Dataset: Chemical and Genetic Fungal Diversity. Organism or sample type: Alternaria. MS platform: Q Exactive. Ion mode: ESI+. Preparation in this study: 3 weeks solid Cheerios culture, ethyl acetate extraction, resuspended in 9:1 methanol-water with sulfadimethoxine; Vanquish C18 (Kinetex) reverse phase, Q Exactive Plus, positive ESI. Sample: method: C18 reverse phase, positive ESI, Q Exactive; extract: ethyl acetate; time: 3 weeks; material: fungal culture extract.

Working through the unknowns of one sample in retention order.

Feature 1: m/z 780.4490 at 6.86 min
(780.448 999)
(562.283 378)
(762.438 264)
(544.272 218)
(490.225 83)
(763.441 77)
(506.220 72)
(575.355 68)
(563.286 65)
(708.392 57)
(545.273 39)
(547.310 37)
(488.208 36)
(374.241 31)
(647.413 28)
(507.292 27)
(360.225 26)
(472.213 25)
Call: Neutral losses: H2O to 762.438. C40H63N5NaO9+; most likely C40H63N5O9 as [M+Na]+. No structure assigned. Likely class: Peptidomimetics. This ion alone may not settle the call.

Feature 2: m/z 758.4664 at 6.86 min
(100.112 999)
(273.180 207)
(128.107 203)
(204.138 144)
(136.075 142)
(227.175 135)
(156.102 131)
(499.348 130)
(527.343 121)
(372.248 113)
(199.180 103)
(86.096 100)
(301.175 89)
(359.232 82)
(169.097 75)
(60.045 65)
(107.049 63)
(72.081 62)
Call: By mass alone: 169.097 C8H13N2O2+, 156.102 C8H14NO2+, 136.075 C8H10NO+, 128.107 C7H14NO+, 107.049 C7H7O+, 100.112 C6H14N+, 86.096 C5H12N+, 60.045 C2H6NO+.

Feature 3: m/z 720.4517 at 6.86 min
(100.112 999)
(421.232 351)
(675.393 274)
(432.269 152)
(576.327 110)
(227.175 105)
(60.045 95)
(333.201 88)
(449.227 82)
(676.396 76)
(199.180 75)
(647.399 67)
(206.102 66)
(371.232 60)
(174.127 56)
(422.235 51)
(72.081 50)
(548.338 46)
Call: Neutral losses: C2H7N to 675.393. By mass alone: 174.127 C12H16N+, 100.112 C6H14N+, 60.045 C2H6NO+.

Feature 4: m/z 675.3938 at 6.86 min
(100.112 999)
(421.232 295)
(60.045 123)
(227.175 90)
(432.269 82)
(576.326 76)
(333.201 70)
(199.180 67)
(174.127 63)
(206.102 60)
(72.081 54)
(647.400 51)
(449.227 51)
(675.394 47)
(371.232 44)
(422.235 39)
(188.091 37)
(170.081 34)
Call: Tentative composition C35H55N4O9+. This ion alone may not settle the call.

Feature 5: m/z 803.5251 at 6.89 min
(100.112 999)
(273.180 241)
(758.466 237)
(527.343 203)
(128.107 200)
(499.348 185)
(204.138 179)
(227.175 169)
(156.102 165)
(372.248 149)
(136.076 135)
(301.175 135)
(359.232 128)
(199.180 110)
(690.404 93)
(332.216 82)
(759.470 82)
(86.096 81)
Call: Neutral losses: C2H7N to 758.466. By mass alone: 156.102 C8H14NO2+, 136.076 C8H10NO+, 128.107 C7H14NO+, 100.112 C6H14N+, 86.096 C5H12N+.

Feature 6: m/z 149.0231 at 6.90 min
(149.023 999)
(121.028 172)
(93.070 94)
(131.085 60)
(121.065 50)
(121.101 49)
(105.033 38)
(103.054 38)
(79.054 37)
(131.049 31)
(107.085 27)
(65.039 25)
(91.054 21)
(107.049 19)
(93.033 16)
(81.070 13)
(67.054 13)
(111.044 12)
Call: Neutral losses: CO to 121.028, CO2 to 105.033. Assigned ions: 121.028 C7H5O2+, 105.033 C7H5O+, 93.033 C6H5O+, 65.039 C5H5+. Ion formula C8H5O3+; adduct and structure open. May be an in-source fragment.

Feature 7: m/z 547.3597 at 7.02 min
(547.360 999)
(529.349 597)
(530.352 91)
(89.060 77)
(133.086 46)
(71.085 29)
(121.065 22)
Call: Neutral losses: H2O to 529.349. Peaks explained: 529.349 C30H50NaO6+, 71.085 C5H11+. Tentative composition C30H52NaO7+.

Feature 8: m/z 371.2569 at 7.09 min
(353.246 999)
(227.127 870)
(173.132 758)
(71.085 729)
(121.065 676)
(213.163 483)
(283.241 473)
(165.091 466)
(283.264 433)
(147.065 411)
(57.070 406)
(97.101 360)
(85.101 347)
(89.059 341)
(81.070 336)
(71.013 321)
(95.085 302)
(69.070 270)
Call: Neutral losses: H2O to 353.246. Tentative composition C24H35O3+. A better scan would help confirm this.

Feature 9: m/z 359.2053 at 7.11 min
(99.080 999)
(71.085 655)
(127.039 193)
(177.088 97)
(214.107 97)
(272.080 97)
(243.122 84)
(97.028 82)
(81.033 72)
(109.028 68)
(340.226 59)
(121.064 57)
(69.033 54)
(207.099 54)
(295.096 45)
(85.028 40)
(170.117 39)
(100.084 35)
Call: Ion formula C18H31O7+; adduct and structure open. A better scan would help confirm this.

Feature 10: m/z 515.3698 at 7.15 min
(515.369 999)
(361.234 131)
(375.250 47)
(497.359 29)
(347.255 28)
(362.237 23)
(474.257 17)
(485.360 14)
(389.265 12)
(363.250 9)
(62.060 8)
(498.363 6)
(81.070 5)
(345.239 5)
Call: Neutral losses: H2O to 497.359, CH2O to 485.360. Assigned ions: 375.250 C21H36NaO4+, 361.234 C20H34NaO4+. C30H52NaO5+; most likely C30H52O5 as [M+Na]+. No structure assigned. Likely class: Prenol lipids.
Ranked candidates for C30H52O5 [M+Na]+: Teurilene, CC(C)=CCCC(C)(O)C1CCC(C)(C2CCC(C3(C)CCC(C(C)(O)CCC=C(C)C)O3)O2)O1: 12%; CC(C)=CCCC(C)=CCCC(C)(O)C1CCC(C2(C)CCC(C3(C)CCC(C(C)(C)O)O3)O2)O1: 4%; not listed: 84%

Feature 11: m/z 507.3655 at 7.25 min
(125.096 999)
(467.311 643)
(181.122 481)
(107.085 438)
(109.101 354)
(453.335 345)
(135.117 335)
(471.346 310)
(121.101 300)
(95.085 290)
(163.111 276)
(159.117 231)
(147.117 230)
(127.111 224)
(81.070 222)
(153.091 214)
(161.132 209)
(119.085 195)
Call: Peaks explained: 181.122 C11H17O2+, 125.096 C8H13O+, 107.085 C8H11+. C30H51O6+; most likely C30H50O6 as [M+H]+. No structure assigned.

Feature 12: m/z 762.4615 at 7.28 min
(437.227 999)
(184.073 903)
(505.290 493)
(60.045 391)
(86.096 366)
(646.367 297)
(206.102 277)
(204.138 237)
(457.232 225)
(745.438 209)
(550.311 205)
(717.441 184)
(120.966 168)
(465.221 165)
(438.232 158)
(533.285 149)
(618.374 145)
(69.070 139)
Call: Neutral losses: CH3NO to 717.441. By mass alone: 86.096 C5H12N+, 69.070 C5H9+, 60.045 C2H6NO+.

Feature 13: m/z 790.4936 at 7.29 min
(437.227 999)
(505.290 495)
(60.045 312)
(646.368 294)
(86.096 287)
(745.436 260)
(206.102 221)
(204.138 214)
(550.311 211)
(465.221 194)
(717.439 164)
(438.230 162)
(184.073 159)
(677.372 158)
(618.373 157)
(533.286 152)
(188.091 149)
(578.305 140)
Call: Neutral losses: C2H7N to 745.436. By mass alone: 86.096 C5H12N+, 60.045 C2H6NO+.

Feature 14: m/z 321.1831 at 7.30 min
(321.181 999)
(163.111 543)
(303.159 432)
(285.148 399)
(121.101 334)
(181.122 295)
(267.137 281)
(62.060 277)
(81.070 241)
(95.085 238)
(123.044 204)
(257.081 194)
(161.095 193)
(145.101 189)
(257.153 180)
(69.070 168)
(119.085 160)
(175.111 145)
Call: Tentative composition C20H26NaO2+. This ion alone may not settle the call.

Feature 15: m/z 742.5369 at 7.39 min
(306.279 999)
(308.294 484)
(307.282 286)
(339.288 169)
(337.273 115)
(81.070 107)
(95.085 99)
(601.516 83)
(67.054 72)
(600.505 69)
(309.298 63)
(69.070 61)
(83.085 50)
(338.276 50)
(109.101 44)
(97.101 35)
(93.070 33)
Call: Main product ions: 339.288 C21H39O3+, 308.294 C20H38NO+, 306.279 C20H36NO+. Tentatively LNAPE 18:1/N-18:2, CCCCCC=CCC=CCCCCCCCC(=O)NCCOP(=O)(O)OCC(O)COC(=O)CCCCCCCC=CCCCCCCCC or a related isomer (C41H76NO8P, [M+H]+). Likely class: Glycerophospholipids.
Ranked candidates for C41H76NO8P [M+H]+: LNAPE 18:1/N-18:2, CCCCCC=CCC=CCCCCCCCC(=O)NCCOP(=O)(O)OCC(O)COC(=O)CCCCCCCC=CCCCCCCCC: 56%; not listed: 44%
